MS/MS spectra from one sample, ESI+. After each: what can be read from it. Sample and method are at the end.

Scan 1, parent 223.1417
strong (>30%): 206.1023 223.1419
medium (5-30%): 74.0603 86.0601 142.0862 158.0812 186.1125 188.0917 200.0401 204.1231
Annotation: Likely formula C10H20N2O2 ([M+Na]+, ion C10H20N2NaO2+). This ion alone may not settle the call. Confidence 0.88. tR 0.3 min.
Peak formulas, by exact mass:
74.0603: C3H8NO+ loss of C7H12NNaO
86.0601: C4H8NO+ loss of C6H12NNaO
142.0862: C7H12NO2+ loss of C3H8NNa
223.1419: C10H20N2NaO2+ (precursor)

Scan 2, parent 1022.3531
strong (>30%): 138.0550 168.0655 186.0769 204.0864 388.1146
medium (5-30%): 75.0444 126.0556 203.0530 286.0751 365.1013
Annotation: By mass alone: 168.0655 C8H10NO3+, 138.0550 C7H8NO2+, 126.0556 C6H8NO2+, 75.0444 C3H7O2+. tR 0.3 min.

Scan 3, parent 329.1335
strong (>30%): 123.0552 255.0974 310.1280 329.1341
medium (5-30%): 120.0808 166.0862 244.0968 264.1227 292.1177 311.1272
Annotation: Ion formula probably C14H21N2O7+. Confidence 0.87. tR 0.4 min.
Peak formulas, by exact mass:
120.0808: C8H10N+
123.0552: C6H7N2O+
166.0862: C9H12NO2+ loss of C5H9NO5
255.0974: C11H15N2O5+ loss of C3H6O2
329.1341: C14H21N2O7+ (precursor)

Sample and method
Species: Homo sapiens
Acquired on: Q Exactive
Study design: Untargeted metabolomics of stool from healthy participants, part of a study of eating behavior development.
Clinical group: healthy
Method: C18 RP-UHPLC, Q Exactive, positive mode
Extract: ethanol-water (9:1)
Material: stool
Title: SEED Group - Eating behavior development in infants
Tags: Metabolomics
